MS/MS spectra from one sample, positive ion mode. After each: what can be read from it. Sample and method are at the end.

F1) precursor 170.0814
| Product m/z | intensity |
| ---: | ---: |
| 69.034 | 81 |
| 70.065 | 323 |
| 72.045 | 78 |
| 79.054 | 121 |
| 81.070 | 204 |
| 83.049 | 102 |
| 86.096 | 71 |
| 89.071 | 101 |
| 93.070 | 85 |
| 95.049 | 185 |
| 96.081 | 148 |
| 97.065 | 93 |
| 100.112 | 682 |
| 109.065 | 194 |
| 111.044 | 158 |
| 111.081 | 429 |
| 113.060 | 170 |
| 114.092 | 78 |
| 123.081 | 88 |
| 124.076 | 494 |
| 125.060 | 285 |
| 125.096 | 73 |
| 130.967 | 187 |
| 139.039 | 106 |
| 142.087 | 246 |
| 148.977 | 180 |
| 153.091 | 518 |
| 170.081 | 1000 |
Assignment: The ion is C8H12NO3+. Observed at 37 s.
Assigned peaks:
69.034 C4H5O+
70.065 C4H8N+
72.045 C3H6NO+
79.054 C6H7+
81.070 C6H9+
83.049 C5H7O+
86.096 C5H12N+
93.070 C7H9+
95.049 C6H7O+
96.081 C6H10N+
97.065 C6H9O+
109.065 C7H9O+
111.044 C6H7O2+
111.081 C7H11O+
113.060 C6H9O2+
114.092 C6H12NO+
124.076 C7H10NO+
125.060 C7H9O2+
139.039 C7H7O3+
142.087 C7H12NO2+
170.081 C8H12NO3+ precursor

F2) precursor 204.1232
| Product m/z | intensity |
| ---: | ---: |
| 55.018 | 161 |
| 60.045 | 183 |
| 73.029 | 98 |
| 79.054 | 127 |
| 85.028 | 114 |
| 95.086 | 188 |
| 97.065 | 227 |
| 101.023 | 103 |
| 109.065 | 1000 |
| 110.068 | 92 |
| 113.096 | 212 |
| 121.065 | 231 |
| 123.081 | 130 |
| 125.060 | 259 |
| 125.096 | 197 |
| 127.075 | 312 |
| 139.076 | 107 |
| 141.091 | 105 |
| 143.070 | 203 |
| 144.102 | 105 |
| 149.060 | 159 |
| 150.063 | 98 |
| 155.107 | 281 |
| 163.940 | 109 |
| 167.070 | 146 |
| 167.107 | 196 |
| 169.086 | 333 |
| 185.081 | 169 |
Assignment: Likely formula C9H14O4 ([M+NH4]+, ion C9H18NO4+). Observed at 44 s.
Assigned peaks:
55.018 C3H3O+
73.029 C3H5O2+
79.054 C6H7+
85.028 C4H5O2+
95.086 C7H11+
97.065 C6H9O+
101.023 C4H5O3+
109.065 C7H9O+
113.096 C7H13O+
121.065 C8H9O+
123.081 C8H11O+
125.060 C7H9O2+
125.096 C8H13O+
127.075 C7H11O2+
139.076 C8H11O2+
141.091 C8H13O2+
143.070 C7H11O3+
169.086 C9H13O3+

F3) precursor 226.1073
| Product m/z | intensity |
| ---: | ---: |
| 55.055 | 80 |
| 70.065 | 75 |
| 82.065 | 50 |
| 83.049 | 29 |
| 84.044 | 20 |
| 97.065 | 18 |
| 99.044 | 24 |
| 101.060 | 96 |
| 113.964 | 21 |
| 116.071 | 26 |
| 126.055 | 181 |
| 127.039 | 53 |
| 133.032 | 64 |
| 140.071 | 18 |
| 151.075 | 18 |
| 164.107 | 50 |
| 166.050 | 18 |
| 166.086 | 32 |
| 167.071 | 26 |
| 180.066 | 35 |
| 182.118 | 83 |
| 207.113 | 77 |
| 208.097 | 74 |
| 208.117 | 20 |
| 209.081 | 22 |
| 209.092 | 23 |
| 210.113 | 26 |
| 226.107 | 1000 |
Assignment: The ion is C11H16NO4+. A better scan would help confirm this. Observed at 39 s.
Assigned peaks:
55.055 C4H7+
70.065 C4H8N+
82.065 C5H8N+
83.049 C5H7O+
84.044 C4H6NO+
97.065 C6H9O+
99.044 C5H7O2+
101.060 C5H9O2+
116.071 C5H10NO2+
126.055 C6H8NO2+
127.039 C6H7O3+
140.071 C7H10NO2+
151.075 C9H11O2+
164.107 C10H14NO+
166.050 C8H8NO3+
166.086 C9H12NO2+
167.071 C9H11O3+
180.066 C9H10NO3+
182.118 C10H16NO2+
208.097 C11H14NO3+
209.081 C11H13O4+
226.107 C11H16NO4+ precursor

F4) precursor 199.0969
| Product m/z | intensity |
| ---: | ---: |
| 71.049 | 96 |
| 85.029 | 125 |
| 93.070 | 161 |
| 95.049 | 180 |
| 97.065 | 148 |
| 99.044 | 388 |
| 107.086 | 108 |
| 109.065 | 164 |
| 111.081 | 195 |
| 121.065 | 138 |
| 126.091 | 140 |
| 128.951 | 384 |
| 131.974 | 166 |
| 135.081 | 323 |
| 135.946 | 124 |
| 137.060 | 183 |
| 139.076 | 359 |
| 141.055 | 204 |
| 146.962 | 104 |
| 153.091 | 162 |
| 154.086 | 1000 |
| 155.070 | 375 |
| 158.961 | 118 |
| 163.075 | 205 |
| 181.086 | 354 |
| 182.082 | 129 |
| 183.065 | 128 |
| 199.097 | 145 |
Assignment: The ion is C10H15O4+. Observed at 38 s.
Assigned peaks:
71.049 C4H7O+
85.029 C4H5O2+
93.070 C7H9+
95.049 C6H7O+
97.065 C6H9O+
99.044 C5H7O2+
107.086 C8H11+
109.065 C7H9O+
111.081 C7H11O+
121.065 C8H9O+
135.081 C9H11O+
137.060 C8H9O2+
139.076 C8H11O2+
141.055 C7H9O3+
153.091 C9H13O2+
155.070 C8H11O3+
163.075 C10H11O2+
181.086 C10H13O3+
183.065 C9H11O4+
199.097 C10H15O4+ precursor

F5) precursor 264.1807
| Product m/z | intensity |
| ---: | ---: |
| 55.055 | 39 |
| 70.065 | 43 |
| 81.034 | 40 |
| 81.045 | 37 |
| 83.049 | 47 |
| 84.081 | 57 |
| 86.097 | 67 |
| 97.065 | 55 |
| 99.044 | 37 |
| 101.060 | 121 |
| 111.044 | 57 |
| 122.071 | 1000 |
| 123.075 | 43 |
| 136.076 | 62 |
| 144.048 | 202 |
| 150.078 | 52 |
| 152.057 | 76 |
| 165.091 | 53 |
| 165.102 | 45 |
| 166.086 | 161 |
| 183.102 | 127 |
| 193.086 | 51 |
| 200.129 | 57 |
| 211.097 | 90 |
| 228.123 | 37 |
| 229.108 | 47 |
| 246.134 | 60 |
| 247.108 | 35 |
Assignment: Best ion formula, uncertain: C12H26NO5+. The call may need more than this one scan. Observed at 34 s.

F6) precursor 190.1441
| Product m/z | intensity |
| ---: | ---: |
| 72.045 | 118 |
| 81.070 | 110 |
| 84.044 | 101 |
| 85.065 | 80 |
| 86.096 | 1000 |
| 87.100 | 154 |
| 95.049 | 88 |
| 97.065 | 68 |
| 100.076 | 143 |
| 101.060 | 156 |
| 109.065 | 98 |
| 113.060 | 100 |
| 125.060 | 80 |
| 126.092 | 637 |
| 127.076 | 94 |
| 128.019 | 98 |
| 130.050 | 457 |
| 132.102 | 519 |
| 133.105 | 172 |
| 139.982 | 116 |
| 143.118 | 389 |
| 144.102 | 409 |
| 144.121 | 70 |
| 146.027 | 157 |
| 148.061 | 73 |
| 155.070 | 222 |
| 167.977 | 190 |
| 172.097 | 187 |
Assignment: Best ion formula, uncertain: C9H20NO3+. Observed at 38 s.
Assigned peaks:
72.045 C3H6NO+
81.070 C6H9+
84.044 C4H6NO+
85.065 C5H9O+
86.096 C5H12N+
95.049 C6H7O+
97.065 C6H9O+
100.076 C5H10NO+
101.060 C5H9O2+
109.065 C7H9O+
113.060 C6H9O2+
126.092 C7H12NO+
127.076 C7H11O2+
132.102 C6H14NO2+
144.102 C7H14NO2+
Ranked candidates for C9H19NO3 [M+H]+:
CC(C)CC(NC(C)CO)C(=O)O: 13%
CCC(C)C(NC(C)CO)C(=O)O: 9%
something else: 78%

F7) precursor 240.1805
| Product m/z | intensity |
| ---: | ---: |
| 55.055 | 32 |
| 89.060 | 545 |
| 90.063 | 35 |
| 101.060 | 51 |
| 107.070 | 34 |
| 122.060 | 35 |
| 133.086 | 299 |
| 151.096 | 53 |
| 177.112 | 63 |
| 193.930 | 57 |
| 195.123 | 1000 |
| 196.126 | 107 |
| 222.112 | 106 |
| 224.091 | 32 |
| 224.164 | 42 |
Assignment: Likely 3,6,9,12-Tetraoxatetradecan-1-ol, CCOCCOCCOCCOCCO (C10H22O5, [M+NH4]+). Class: Organooxygen compounds. Observed at 34 s.
Assigned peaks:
89.060 C4H9O2+
101.060 C5H9O2+
151.096 C6H15O4+ (piece *OCCOCCOCCO)
177.112 C8H17O4+
195.123 C8H19O5+
Ranked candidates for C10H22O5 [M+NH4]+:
3,6,9,12-Tetraoxatetradecan-1-ol, CCOCCOCCOCCOCCO: 71%
something else: 29%

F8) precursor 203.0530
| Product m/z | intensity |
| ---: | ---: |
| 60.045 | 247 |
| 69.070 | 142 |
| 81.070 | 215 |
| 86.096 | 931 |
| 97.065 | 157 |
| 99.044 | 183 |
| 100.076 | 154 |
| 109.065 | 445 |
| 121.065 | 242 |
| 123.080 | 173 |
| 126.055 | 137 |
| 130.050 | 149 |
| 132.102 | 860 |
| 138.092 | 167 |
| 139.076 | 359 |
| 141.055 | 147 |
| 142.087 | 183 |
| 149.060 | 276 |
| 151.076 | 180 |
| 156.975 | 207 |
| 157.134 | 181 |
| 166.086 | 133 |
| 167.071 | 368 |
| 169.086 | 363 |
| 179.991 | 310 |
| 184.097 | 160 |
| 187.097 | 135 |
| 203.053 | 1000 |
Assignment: By mass alone: 130.050 C5H8NO3+, 126.055 C6H8NO2+, 60.045 C2H6NO+. No formula scored well. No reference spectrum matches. Observed at 40 s.

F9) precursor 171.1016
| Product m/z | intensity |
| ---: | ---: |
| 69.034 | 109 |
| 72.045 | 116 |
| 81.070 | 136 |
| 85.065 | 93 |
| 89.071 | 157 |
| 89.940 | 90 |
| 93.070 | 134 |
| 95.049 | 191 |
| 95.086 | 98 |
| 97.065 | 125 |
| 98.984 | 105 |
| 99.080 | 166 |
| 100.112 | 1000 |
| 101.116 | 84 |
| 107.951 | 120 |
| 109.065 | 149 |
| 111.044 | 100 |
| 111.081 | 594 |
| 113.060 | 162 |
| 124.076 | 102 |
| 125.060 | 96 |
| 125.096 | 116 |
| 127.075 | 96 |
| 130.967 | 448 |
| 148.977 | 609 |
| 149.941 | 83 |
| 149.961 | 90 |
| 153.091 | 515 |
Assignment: Likely formula C9H14O3 ([M+H]+, ion C9H15O3+). Observed at 41 s.

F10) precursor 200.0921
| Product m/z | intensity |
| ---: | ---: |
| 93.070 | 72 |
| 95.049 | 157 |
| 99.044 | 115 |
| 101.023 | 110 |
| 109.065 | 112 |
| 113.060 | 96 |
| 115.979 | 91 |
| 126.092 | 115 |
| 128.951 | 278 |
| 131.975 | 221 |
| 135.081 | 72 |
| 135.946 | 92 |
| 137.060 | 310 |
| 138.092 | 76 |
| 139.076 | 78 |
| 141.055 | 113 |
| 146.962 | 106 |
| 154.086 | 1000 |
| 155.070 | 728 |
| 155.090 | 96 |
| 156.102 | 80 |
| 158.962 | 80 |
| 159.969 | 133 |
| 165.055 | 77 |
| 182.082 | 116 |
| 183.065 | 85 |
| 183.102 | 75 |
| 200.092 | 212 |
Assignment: The ion is C9H14NO4+. A better scan would help confirm this. Observed at 36 s.
Assigned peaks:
93.070 C7H9+
95.049 C6H7O+
99.044 C5H7O2+
101.023 C4H5O3+
109.065 C7H9O+
113.060 C6H9O2+
126.092 C7H12NO+
137.060 C8H9O2+
138.092 C8H12NO+
139.076 C8H11O2+
141.055 C7H9O3+
154.086 C8H12NO2+
155.070 C8H11O3+
156.102 C8H14NO2+
165.055 C9H9O3+
182.082 C9H12NO3+
183.065 C9H11O4+
200.092 C9H14NO4+ precursor

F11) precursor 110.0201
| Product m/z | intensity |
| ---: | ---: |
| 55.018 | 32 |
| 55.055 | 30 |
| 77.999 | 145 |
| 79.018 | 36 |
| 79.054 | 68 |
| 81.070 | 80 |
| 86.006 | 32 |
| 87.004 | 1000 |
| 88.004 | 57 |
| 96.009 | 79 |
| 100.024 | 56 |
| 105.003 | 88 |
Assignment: Likely magnesium adduct ion: MgC2H4N3O+. A better scan would help confirm this. Observed at 43 s.

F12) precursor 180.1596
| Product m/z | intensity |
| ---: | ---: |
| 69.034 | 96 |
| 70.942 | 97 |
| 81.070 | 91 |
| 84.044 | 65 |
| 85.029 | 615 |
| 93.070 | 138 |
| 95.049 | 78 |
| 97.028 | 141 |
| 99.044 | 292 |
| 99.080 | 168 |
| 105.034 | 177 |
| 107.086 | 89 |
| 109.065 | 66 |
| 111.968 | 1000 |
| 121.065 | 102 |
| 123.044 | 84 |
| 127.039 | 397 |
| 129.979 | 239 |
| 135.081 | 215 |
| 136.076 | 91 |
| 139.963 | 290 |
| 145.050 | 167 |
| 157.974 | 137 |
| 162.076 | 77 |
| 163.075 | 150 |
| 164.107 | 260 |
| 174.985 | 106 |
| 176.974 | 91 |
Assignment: Likely inorganic or metal-containing ion. A better scan would help confirm this. Observed at 39 s.

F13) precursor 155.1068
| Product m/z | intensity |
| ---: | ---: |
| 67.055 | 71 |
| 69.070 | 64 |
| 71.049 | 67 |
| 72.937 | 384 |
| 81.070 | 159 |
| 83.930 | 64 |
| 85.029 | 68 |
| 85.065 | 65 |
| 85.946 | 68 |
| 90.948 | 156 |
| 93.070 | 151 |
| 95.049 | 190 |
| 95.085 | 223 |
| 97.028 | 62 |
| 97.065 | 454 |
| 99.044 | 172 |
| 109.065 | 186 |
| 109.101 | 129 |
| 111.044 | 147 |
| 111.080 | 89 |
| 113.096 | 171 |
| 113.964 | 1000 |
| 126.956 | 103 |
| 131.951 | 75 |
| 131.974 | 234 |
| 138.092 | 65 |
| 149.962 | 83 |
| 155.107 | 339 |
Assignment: Likely formula C9H14O2 ([M+H]+, ion C9H15O2+). Observed at 45 s.
Assigned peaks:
67.055 C5H7+
69.070 C5H9+
71.049 C4H7O+
81.070 C6H9+
85.029 C4H5O2+
85.065 C5H9O+
93.070 C7H9+
95.049 C6H7O+
95.085 C7H11+
97.028 C5H5O2+
97.065 C6H9O+
99.044 C5H7O2+
109.065 C7H9O+
109.101 C8H13+
111.044 C6H7O2+
111.080 C7H11O+
113.096 C7H13O+
155.107 C9H15O2+ precursor

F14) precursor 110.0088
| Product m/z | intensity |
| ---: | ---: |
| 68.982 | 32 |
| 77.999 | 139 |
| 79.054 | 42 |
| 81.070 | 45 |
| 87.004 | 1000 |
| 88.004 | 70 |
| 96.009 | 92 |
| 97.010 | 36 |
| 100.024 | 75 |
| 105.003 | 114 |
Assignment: Likely magnesium adduct ion: MgC3H4NO2+. Observed at 46 s.

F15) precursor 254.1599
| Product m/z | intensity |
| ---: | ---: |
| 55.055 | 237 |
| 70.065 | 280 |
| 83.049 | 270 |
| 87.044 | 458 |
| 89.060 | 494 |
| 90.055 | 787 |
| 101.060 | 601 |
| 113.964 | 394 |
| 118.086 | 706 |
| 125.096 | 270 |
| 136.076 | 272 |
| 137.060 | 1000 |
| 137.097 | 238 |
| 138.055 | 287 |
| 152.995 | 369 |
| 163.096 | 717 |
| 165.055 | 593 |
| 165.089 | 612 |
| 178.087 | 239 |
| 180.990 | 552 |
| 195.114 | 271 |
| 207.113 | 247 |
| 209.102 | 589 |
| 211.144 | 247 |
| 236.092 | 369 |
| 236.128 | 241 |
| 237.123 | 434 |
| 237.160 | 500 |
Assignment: Best ion formula, uncertain: C10H24NO6+. A better scan would help confirm this. Observed at 36 s.
Assigned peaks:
55.055 C4H7+
70.065 C4H8N+
83.049 C5H7O+
87.044 C4H7O2+
89.060 C4H9O2+
90.055 C3H8NO2+
101.060 C5H9O2+
118.086 C5H12NO2+
125.096 C8H13O+
136.076 C8H10NO+
137.060 C8H9O2+
137.097 C9H13O+
138.055 C7H8NO2+
163.096 C7H15O4+
209.102 C8H17O6+

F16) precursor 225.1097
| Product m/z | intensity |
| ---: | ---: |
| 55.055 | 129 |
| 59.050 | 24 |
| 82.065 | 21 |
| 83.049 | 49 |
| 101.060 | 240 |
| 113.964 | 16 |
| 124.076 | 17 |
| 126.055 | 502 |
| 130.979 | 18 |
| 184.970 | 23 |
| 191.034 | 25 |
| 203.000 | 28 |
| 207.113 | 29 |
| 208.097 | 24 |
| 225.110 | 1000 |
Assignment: Best ion formula, uncertain: C10H18NaO4+. Observed at 44 s.

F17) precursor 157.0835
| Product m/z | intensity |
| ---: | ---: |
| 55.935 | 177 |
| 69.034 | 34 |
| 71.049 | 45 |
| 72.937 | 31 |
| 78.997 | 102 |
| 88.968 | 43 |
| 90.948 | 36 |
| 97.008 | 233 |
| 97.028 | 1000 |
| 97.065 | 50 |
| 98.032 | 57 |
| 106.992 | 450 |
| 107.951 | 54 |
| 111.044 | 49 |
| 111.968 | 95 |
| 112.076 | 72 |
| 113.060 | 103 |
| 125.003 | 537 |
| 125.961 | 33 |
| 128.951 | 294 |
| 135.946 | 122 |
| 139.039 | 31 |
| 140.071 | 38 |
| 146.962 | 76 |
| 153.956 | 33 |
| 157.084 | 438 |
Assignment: Best ion formula, uncertain: C6H14NaO3+. A better scan would help confirm this. Much of the strong signal is not assigned to this ion. Observed at 38 s.

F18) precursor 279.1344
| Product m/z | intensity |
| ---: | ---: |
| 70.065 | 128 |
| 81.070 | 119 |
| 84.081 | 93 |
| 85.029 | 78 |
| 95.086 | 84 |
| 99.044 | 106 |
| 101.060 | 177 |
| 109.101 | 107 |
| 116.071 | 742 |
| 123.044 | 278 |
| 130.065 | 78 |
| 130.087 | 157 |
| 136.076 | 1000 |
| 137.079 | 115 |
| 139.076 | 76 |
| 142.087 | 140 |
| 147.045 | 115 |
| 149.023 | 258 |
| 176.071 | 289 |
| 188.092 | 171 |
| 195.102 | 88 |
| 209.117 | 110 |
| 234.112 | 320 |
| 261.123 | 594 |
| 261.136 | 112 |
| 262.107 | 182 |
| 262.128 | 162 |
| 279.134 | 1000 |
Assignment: Tentatively tyrosyl-proline, NC(Cc1ccc(O)cc1)C(=O)N1CCCC1C(=O)O or a related isomer (C14H18N2O4, [M+H]+). Class: Carboxylic acids and derivatives. Observed at 40 s.
Assigned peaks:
70.065 C4H8N+
81.070 C6H9+
84.081 C5H10N+
85.029 C4H5O2+
95.086 C7H11+
99.044 C5H7O2+
101.060 C5H9O2+
109.101 C8H13+
116.071 C5H10NO2+
123.044 C7H7O2+
130.065 C9H8N+
130.087 C6H12NO2+
136.076 C8H10NO+
139.076 C8H11O2+
142.087 C7H12NO2+
147.045 C9H7O2+
149.023 C8H5O3+
176.071 C10H10NO2+
188.092 C8H14NO4+
195.102 C11H15O3+
209.117 C12H17O3+
234.112 C13H16NO3+
261.123 C14H17N2O3+
262.107 C14H16NO4+
279.134 C14H19N2O4+ precursor
Ranked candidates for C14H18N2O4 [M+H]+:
tyrosyl-proline, NC(Cc1ccc(O)cc1)C(=O)N1CCCC1C(=O)O: 42%
something else: 58%

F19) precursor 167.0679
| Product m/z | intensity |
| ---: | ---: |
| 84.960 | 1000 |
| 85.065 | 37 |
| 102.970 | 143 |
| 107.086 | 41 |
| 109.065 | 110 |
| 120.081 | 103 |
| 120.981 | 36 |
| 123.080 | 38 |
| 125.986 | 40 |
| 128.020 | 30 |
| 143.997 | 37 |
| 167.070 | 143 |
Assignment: No formula scored well. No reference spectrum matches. Observed at 39 s.
